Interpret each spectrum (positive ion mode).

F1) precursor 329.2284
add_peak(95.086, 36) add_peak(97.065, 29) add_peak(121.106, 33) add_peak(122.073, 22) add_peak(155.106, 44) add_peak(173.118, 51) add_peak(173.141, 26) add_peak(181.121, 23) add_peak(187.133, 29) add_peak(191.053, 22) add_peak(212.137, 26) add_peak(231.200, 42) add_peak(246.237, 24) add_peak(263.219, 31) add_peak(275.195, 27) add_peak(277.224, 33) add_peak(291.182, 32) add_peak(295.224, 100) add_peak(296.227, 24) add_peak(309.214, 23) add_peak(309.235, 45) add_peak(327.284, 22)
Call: Ion formula probably C18H33O5+. This scan alone may not settle the call. Some main peaks are unassigned, so the spectrum may be mixed. tR 5.2 min.

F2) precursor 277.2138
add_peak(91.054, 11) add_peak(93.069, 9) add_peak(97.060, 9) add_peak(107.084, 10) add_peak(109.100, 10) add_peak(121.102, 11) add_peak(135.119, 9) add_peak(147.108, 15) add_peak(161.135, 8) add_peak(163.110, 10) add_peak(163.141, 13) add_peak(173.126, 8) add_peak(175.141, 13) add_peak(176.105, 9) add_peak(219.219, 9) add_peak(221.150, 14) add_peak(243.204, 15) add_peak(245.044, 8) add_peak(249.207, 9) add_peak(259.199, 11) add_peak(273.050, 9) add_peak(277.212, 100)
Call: Neutral losses: C4H8 to 221.150. No confident formula. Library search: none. tR 5.2 min.

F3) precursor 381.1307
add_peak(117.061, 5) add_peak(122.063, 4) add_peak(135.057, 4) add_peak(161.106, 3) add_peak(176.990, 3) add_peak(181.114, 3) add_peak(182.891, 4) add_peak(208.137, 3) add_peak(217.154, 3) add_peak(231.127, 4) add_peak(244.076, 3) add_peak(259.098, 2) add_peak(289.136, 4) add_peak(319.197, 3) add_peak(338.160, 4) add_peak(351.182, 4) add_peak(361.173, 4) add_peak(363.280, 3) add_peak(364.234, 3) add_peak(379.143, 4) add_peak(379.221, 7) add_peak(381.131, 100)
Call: The ion is C20H22NaO6+. Another ion of the same compound would help confirm this. tR 5.2 min.

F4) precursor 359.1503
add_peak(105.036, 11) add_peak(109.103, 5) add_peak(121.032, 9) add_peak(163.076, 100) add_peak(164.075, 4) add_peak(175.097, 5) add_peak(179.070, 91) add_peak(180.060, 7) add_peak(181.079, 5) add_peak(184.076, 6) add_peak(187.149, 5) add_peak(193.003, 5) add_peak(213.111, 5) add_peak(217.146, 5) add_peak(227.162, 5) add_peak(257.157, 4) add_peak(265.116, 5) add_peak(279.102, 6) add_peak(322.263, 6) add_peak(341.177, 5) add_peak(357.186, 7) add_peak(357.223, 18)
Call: Ion C20H23O6+, likely [M+H]+ of C20H22O6; structure open. tR 5.3 min.
Peak formulas, by exact mass: 109.103: C8H13+; 163.076: C10H11O2+; 175.097: C8H15O4+; 179.070: C10H11O3+; 187.149: C14H19+; 213.111: C11H17O4+; 257.157: C17H21O2+; 279.102: C18H15O3+ (C2H8O3 lost)

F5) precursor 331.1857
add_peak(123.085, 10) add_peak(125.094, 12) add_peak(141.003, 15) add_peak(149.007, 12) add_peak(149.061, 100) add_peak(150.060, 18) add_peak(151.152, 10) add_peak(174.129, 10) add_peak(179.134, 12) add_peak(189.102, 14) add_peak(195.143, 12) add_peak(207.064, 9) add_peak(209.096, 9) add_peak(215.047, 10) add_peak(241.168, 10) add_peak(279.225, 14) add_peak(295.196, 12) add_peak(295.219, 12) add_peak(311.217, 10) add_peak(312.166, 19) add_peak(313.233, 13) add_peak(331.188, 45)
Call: Ion formula probably C20H27O4+. This scan alone may not settle the call. Some main peaks are unassigned, so the spectrum may be mixed. tR 5.3 min.

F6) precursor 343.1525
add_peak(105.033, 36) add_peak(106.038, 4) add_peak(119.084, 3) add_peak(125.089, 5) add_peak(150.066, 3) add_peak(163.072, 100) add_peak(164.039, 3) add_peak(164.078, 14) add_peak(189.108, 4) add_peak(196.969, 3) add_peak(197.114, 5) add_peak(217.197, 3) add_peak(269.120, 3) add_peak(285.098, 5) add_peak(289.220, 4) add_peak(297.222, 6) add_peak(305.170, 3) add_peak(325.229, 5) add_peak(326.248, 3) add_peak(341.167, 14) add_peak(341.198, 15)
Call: The ion is C20H23O5+. Some main peaks are unassigned, so the spectrum may be mixed. tR 5.3 min.

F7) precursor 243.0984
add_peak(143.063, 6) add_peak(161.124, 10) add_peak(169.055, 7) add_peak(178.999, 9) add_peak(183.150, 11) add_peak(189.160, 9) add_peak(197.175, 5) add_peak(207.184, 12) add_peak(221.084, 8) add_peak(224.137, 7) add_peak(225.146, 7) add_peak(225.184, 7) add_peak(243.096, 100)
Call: The ion is C13H16NaO3+. Another ion of the same compound would help confirm this. tR 5.3 min.

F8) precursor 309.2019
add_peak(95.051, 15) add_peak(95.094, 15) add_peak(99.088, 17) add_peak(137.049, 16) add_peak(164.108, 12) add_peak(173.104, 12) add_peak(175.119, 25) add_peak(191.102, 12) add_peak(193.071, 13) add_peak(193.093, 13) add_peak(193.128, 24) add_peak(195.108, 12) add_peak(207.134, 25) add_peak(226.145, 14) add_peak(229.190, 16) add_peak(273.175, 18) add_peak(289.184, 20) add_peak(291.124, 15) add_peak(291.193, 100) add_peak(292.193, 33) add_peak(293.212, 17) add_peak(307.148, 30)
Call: Neutral losses: H2O to 291.193. By mass alone: 95.051 C6H7O+. No confident formula. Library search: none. tR 5.3 min.

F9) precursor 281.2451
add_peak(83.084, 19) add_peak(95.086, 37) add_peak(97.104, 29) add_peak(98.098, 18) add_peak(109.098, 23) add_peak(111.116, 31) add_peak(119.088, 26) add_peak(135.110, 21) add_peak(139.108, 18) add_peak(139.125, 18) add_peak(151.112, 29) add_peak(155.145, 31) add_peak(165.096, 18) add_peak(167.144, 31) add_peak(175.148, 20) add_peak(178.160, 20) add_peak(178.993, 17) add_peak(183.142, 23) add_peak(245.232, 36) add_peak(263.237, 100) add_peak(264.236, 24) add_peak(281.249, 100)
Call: The ion is C18H33O2+. tR 5.5 min.

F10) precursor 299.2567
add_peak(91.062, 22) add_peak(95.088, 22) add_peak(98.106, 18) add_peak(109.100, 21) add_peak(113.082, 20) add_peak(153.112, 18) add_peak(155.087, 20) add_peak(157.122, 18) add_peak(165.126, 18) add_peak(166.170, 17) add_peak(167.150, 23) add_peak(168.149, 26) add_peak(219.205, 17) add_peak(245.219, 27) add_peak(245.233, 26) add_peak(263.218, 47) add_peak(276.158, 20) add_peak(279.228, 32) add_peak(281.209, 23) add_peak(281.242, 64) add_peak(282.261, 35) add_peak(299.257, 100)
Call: Ion formula probably C18H35O3+. Some main peaks are unassigned, so the spectrum may be mixed. tR 5.5 min.

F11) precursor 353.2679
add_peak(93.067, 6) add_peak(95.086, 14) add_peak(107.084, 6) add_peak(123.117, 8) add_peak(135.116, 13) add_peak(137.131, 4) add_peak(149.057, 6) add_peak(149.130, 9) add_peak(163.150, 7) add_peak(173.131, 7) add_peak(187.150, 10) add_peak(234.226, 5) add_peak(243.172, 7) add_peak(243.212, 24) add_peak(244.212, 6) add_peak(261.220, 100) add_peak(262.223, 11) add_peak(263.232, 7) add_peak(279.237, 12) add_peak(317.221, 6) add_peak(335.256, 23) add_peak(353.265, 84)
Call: Ion C21H37O4+, likely [M+H]+ of C21H36O4; structure open. Class: Fatty Acyls. tR 5.5 min.
Peak formulas, by exact mass: 95.086: C7H11+; 123.117: C9H15+; 135.116: C10H15+; 137.131: C10H17+; 173.131: C13H17+; 187.150: C14H19+; 243.212: C18H27+; 261.220: C18H29O+ (C3H8O3 lost); 335.256: C21H35O3+ (H2O lost); 353.265: precursor

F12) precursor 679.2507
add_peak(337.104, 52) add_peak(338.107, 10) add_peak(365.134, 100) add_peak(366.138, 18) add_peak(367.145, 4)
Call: Ion C38H40NaO10+, likely [2M+Na]+ of C19H20O5; structure open. Another ion of the same compound would help confirm this. tR 5.5 min.

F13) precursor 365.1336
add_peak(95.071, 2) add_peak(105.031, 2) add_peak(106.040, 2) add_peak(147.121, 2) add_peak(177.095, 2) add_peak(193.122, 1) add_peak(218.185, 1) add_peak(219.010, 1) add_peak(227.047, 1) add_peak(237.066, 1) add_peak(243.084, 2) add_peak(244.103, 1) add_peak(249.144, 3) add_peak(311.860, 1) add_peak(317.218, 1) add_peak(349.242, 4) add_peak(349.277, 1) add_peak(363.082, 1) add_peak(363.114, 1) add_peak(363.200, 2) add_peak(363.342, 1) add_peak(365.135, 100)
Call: The ion is C20H22NaO5+. Another ion of the same compound would help confirm this. tR 5.5 min.

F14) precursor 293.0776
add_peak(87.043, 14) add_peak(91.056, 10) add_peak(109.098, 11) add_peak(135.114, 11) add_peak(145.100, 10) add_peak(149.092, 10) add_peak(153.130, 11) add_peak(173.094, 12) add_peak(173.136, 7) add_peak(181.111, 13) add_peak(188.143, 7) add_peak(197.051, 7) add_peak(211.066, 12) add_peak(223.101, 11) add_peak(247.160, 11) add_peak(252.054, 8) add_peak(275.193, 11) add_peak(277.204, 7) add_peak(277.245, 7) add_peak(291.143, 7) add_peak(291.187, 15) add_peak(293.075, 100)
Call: Ion formula probably C16H14NaO4+. tR 5.5 min.

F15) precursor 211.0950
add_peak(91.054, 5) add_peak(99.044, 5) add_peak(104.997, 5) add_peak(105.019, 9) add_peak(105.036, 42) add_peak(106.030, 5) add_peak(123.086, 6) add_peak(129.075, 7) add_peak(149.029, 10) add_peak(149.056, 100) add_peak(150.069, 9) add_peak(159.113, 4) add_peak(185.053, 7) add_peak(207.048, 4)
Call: The ion is C11H15O4+. This scan alone may not settle the call. Some main peaks are unassigned, so the spectrum may be mixed. tR 5.6 min.

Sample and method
Source: Homo sapiens
Instrument: maXis
Run details: clinical group: deceased; extract: 80% methanol; material: skin swab; method: reverse phase C18, positive ESI, maXis II; treatment: decomposition of donor body outdoors
Data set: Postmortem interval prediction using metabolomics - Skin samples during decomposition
